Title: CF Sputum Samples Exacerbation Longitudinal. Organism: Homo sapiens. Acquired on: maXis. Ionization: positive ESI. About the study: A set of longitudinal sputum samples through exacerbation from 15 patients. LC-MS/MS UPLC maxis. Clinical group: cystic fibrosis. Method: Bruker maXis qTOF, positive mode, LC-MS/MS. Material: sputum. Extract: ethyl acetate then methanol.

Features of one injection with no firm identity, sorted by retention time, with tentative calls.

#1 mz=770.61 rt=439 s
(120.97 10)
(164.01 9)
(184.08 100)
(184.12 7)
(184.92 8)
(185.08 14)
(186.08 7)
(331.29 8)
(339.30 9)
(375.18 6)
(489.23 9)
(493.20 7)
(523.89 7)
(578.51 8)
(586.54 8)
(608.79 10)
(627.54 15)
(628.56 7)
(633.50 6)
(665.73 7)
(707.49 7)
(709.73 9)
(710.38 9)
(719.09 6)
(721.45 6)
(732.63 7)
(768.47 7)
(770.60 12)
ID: Likely formula C44H84NO7P ([M+H]+, ion C44H85NO7P+). A better scan would help confirm this.

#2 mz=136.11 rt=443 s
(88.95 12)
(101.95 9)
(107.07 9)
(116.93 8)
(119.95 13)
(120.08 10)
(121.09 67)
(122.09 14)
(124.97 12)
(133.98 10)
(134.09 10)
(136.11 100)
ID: Composition C9H14N+; not identified further. A better scan would help confirm this.

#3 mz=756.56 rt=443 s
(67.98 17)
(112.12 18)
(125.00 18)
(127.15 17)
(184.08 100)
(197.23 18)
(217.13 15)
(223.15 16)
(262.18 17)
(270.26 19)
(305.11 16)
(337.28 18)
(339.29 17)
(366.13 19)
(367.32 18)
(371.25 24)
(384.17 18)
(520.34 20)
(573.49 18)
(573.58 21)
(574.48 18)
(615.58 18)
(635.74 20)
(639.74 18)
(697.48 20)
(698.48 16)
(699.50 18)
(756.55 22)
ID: Ion formula probably C42H79NO8P+.

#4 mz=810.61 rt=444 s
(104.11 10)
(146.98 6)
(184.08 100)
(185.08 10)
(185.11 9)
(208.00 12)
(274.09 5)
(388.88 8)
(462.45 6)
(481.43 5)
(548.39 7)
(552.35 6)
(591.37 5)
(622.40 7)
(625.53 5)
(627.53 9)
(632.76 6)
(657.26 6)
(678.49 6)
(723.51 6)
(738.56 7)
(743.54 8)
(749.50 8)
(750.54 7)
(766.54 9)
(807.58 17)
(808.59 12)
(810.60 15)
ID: Likely formula C46H84NO8P ([M+H]+, ion C46H85NO8P+). Class: Glycerophospholipids.

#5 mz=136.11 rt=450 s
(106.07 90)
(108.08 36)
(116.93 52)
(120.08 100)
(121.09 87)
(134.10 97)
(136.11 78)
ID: Composition C9H14N+; not identified further.

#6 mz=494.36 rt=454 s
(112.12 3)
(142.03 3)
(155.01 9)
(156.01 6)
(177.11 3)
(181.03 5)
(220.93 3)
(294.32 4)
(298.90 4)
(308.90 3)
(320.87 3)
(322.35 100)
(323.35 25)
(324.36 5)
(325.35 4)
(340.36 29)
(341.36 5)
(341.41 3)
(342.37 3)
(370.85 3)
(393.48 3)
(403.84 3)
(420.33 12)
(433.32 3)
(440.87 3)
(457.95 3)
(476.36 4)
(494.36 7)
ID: Composition C25H53NO6P+; not identified further.

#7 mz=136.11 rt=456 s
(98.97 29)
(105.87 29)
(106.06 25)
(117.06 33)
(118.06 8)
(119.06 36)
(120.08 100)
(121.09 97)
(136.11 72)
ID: Ion formula probably C9H14N+.

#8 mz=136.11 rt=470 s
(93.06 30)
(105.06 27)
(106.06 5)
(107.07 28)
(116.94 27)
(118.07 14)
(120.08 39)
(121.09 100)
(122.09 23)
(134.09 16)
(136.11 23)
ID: Composition C9H14N+; not identified further.

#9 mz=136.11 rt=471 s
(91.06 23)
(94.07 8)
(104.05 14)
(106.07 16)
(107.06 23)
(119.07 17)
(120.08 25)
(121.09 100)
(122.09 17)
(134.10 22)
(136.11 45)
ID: Composition C9H14N+; not identified further. A better scan would help confirm this.

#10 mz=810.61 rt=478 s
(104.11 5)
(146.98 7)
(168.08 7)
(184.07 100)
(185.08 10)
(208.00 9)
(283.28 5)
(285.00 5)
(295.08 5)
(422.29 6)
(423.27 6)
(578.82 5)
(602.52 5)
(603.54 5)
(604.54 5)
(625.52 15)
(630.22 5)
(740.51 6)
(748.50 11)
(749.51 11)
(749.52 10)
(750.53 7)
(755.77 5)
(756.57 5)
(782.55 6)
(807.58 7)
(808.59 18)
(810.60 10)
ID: Probably PC 38:4, C46H84NO8P, as [M+H]+.

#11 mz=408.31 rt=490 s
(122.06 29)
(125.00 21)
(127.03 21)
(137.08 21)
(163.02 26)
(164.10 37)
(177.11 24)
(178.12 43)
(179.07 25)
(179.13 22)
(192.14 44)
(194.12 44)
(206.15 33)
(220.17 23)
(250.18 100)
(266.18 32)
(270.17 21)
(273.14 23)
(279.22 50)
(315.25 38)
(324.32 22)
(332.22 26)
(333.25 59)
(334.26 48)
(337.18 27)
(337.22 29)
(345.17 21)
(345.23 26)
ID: Ion formula probably C24H42NO4+.

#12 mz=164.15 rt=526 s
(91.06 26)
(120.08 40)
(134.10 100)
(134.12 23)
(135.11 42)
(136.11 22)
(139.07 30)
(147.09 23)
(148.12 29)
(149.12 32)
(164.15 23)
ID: Ion formula probably C11H18N+. A better scan would help confirm this.

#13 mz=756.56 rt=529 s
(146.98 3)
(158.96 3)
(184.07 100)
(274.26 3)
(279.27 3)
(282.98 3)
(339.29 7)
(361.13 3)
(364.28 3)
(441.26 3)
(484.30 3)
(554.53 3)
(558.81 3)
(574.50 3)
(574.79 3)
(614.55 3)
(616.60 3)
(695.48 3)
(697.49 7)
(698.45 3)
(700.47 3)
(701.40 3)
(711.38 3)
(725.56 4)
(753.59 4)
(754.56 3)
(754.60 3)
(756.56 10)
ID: Probably PC 34:3, C42H78NO8P, as [M+H]+.

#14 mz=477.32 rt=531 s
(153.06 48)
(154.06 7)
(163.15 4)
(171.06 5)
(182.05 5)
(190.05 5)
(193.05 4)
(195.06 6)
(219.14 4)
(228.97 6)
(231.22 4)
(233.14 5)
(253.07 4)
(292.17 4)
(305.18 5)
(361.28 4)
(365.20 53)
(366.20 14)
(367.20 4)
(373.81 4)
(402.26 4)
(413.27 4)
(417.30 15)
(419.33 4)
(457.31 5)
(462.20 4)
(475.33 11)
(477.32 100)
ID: Ion formula probably C26H46NaO6+. A better scan would help confirm this.

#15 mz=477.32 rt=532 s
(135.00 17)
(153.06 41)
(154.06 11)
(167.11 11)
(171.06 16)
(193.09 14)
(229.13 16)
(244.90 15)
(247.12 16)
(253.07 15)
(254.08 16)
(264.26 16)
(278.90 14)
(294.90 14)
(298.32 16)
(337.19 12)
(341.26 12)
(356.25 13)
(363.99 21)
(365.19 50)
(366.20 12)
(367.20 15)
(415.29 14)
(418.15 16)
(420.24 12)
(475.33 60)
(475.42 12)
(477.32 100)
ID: Ion formula probably C26H46NaO6+. A better scan would help confirm this.

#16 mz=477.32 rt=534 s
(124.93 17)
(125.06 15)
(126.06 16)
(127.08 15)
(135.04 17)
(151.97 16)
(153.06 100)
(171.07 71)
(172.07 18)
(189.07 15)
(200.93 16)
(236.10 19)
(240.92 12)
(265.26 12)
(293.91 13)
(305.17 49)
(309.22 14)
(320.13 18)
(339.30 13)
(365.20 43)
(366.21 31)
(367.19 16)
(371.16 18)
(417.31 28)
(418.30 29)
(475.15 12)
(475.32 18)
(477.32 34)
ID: Ion formula probably C26H46NaO6+. A better scan would help confirm this.

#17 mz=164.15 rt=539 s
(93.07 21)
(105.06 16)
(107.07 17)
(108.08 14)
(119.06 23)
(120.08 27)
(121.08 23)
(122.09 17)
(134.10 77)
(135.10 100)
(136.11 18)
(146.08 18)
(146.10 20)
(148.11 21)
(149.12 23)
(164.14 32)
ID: Composition C11H18N+; not identified further. A better scan would help confirm this.

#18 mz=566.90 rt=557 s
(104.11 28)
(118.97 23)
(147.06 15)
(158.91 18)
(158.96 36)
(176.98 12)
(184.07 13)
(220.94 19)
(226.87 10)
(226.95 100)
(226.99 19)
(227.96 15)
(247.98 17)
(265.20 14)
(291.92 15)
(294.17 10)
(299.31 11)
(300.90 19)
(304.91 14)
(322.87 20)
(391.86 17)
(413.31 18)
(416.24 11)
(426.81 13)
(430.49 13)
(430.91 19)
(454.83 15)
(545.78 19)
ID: Reads as inorganic or metal-containing ion.

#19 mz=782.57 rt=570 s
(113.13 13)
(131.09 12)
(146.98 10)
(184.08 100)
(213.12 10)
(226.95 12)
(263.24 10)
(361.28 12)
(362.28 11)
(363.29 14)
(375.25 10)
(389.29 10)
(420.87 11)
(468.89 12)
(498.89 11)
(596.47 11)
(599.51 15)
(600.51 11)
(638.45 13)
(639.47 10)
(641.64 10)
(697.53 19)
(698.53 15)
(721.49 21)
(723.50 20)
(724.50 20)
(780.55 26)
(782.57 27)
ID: A weak lead: PC 36:4, C44H80NO8P, [M+H]+.
